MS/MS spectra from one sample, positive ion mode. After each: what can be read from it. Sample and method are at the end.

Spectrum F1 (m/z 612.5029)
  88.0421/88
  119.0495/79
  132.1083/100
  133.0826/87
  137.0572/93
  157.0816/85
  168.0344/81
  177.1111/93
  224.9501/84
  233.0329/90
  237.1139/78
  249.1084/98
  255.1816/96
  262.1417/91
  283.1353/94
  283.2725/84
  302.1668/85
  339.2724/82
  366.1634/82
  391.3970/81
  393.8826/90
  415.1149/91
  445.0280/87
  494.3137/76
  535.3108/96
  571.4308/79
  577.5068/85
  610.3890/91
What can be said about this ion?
Ion formula probably C32H70NO9+. The call may need more than this one scan. Much of the strong signal is not assigned to this ion. Eluted at 556 s.

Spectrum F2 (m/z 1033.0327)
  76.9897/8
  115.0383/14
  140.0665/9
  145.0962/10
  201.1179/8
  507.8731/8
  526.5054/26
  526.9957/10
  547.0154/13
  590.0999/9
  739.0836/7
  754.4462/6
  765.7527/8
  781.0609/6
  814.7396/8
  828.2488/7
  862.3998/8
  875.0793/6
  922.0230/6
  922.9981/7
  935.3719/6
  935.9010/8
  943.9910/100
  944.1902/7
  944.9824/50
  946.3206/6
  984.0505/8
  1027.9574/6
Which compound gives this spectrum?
By mass alone: 145.0962 C6H13N2O2+, 115.0383 C5H7O3+. Eluted at 833 s.

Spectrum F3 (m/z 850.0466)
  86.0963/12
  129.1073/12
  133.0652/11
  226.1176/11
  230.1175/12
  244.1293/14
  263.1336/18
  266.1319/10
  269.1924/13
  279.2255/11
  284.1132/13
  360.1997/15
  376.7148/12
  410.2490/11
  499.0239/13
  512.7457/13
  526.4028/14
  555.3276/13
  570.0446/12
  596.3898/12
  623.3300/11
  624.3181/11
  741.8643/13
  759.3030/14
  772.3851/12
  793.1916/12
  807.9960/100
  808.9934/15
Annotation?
Precursor loses C3H6 to 807.9960. By mass alone: 86.0963 C5H12N+. Eluted at 267 s.

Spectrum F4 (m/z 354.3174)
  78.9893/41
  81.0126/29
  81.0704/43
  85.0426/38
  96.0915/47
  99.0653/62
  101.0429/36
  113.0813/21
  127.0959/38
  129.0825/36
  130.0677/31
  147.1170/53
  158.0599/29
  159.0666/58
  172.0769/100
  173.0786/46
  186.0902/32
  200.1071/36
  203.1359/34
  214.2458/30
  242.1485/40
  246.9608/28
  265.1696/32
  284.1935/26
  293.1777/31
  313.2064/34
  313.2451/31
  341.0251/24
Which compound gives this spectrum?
By mass alone: 147.1170 C11H15+, 99.0653 C3H7N4+, 81.0704 C6H9+. Eluted at 520 s.

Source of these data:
Organism or sample type: Pseudomonas aeruginosa
Mass spectrometer: maXis
Preparation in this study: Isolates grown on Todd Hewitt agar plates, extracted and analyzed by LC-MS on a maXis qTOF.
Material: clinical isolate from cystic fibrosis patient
Medium: Todd Hewitt agar
Title: CF Strains Todd Hewitt Agar
MassIVE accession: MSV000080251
